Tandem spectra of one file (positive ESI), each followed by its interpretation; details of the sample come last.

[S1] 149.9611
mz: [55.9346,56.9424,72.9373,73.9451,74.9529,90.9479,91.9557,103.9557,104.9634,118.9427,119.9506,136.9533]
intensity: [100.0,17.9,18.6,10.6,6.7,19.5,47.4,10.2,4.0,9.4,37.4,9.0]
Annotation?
Likely inorganic or metal-containing ion. (p = 0.80). Retention time: 2.1 min.

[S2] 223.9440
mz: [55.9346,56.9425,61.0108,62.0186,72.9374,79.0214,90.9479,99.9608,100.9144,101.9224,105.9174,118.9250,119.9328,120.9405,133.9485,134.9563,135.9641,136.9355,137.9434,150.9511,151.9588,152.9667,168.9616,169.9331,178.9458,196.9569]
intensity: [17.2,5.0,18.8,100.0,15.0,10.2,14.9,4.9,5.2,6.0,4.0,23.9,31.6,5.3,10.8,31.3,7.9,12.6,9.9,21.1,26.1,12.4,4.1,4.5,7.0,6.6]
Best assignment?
Likely inorganic or metal-containing ion. (p = 0.80). Retention time: 2.1 min.

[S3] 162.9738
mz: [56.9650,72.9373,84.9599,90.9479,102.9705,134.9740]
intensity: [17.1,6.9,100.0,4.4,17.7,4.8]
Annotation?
Likely inorganic or metal-containing ion. (p = 0.80). Retention time: 2.2 min.

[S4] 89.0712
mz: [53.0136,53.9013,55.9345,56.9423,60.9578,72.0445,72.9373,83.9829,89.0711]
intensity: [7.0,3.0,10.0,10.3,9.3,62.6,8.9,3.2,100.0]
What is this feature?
Ion C3H9N2O+, likely [M+H]+ of C3H8N2O; structure open. (p = 0.82). Retention time: 2.2 min.
Peak assignments: 89.0711 = precursor; 72.0445 = C3H6NO+ (loss of NH3)
Ranked candidates for C3H8N2O [M+H]+: 1,1-Dimethylurea, CN(C)C(N)=O: 0.15; ethylurea, CCNC(N)=O: 0.08; alaninamide, CC(N)C(N)=O: 0.06; beta-alaninamide, NCCC(N)=O: 0.05; not listed: 0.66

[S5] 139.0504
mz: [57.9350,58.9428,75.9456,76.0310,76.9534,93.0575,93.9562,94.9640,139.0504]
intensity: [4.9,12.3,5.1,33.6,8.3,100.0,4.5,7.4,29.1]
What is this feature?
Ion C6H7N2O2+, likely [M+H]+ of C6H6N2O2; structure open. Retention time: 2.2 min.

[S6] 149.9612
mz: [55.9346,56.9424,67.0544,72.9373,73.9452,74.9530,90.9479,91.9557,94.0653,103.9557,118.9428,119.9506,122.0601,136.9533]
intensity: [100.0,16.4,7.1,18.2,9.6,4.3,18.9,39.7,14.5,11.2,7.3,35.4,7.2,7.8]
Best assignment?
Likely inorganic or metal-containing ion. (p = 0.80). Retention time: 2.2 min.

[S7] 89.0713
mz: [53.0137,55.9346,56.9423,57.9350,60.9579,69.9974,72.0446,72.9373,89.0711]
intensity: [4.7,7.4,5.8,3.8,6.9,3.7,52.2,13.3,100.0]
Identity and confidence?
Ion C3H9N2O+, likely [M+H]+ of C3H8N2O; structure open. (p = 0.82). Retention time: 2.2 min.
Peak assignments: 89.0711 = precursor; 72.0446 = C3H6NO+ (loss of NH3)
Ranked candidates for C3H8N2O [M+H]+: 1,1-Dimethylurea, CN(C)C(N)=O: 0.15; ethylurea, CCNC(N)=O: 0.08; alaninamide, CC(N)C(N)=O: 0.06; beta-alaninamide, NCCC(N)=O: 0.05; not listed: 0.66

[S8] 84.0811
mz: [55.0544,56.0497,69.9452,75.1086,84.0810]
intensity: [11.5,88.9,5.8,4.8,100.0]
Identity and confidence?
Ion C5H10N+, likely [M+H]+ of C5H9N; structure open. (p = 0.70). Retention time: 2.3 min.
Peak assignments: 84.0810 = precursor; 56.0497 = C3H6N+ (loss of C2H4); 55.0544 = C4H7+ (loss of CH3N)
Ranked candidates for C5H9N [M+H]+: Pentanenitrile, CCCCC#N: 0.07; 2-Methylbutyronitrile, CCC(C)C#N: 0.03; not listed: 0.90

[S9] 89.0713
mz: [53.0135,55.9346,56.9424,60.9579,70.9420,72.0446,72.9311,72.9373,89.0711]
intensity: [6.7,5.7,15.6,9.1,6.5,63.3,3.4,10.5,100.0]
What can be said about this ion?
Ion C3H9N2O+, likely [M+H]+ of C3H8N2O; structure open. (p = 0.82). Retention time: 2.3 min.
Peak assignments: 89.0711 = precursor; 72.0446 = C3H6NO+ (loss of NH3)
Ranked candidates for C3H8N2O [M+H]+: 1,1-Dimethylurea, CN(C)C(N)=O: 0.15; ethylurea, CCNC(N)=O: 0.08; alaninamide, CC(N)C(N)=O: 0.06; beta-alaninamide, NCCC(N)=O: 0.05; not listed: 0.66

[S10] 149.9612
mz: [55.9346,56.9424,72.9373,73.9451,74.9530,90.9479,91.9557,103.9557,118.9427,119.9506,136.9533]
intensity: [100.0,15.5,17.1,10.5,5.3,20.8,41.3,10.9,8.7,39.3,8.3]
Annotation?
Likely inorganic or metal-containing ion. (p = 0.80). Retention time: 2.3 min.

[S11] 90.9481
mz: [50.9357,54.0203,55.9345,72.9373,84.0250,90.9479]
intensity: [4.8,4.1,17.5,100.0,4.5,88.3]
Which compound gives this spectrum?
Probably not a sample metabolite as such: iron adduct ion, FeH3O2+. A better scan would help confirm this. (p = 0.92). Retention time: 2.3 min.

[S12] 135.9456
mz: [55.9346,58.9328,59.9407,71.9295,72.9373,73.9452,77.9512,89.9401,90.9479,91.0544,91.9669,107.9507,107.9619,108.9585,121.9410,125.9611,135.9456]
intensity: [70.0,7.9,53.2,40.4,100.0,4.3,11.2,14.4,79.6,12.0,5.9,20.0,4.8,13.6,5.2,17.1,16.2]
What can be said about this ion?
Likely inorganic or metal-containing ion. (p = 0.80). Retention time: 2.3 min.

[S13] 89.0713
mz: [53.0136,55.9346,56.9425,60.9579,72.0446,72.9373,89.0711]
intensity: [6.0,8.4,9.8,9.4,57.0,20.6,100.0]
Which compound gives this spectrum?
Ion C3H9N2O+, likely [M+H]+ of C3H8N2O; structure open. (p = 0.82). Retention time: 2.3 min.
Peak assignments: 89.0711 = precursor; 72.0446 = C3H6NO+ (loss of NH3)
Ranked candidates for C3H8N2O [M+H]+: 1,1-Dimethylurea, CN(C)C(N)=O: 0.15; ethylurea, CCNC(N)=O: 0.08; alaninamide, CC(N)C(N)=O: 0.06; beta-alaninamide, NCCC(N)=O: 0.05; not listed: 0.66

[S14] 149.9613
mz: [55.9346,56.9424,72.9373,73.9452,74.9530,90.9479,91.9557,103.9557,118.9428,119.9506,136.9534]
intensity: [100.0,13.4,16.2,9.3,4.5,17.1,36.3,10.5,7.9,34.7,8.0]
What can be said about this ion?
Likely inorganic or metal-containing ion. (p = 0.80). Retention time: 2.3 min.

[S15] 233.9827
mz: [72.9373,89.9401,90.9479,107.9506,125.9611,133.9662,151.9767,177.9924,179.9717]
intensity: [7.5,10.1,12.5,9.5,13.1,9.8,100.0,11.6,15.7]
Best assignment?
Likely inorganic or metal-containing ion. (p = 0.80). Retention time: 2.3 min.

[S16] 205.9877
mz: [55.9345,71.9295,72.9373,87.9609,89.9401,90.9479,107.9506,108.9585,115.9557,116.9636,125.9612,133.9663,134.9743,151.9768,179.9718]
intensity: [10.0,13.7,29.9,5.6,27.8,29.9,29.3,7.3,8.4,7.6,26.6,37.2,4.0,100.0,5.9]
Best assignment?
Likely inorganic or metal-containing ion. (p = 0.80). Retention time: 2.3 min.

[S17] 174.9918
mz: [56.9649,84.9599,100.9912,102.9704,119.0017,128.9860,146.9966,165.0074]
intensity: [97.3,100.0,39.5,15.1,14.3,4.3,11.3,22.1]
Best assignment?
Probably not a sample metabolite as such: calcium adduct ion, CaC4H7O5+. (p = 0.93). Retention time: 2.4 min.

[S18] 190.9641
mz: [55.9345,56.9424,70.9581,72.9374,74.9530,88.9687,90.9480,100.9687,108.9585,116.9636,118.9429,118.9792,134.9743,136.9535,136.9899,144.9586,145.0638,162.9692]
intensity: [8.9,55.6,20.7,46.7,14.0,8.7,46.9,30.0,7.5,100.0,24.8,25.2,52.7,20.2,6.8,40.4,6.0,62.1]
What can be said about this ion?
Likely inorganic or metal-containing ion. (p = 0.80). Retention time: 2.4 min.

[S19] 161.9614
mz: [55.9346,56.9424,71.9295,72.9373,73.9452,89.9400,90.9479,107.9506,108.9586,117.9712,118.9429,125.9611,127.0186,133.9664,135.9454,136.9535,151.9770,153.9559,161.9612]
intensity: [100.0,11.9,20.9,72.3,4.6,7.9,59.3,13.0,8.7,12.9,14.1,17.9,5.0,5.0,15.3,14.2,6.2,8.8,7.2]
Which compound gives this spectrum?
Likely inorganic or metal-containing ion. (p = 0.80). Retention time: 2.4 min.

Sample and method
Source: Mus musculus
Mass spectrometer: Orbitrap ID-X
Preparation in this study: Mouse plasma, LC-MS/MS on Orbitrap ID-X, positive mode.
Run details: material: plasma; method: positive mode, Orbitrap ID-X; time: 24 h; treatment: Bothrops atrox venom
Study: Snake Metabolomics bothrops Daboia
